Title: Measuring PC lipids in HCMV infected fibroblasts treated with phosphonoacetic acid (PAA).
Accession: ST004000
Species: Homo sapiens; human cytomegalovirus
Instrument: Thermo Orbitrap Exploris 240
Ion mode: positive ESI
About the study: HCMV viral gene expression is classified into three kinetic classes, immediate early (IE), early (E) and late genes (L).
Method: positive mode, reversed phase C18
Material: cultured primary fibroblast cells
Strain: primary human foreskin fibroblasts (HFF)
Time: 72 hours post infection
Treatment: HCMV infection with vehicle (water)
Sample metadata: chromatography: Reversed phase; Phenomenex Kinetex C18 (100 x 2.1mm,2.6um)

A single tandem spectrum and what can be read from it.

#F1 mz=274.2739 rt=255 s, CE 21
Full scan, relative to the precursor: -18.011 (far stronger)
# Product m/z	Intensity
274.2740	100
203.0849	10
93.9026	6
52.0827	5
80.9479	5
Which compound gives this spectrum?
Tentative composition C16H36NO2+.
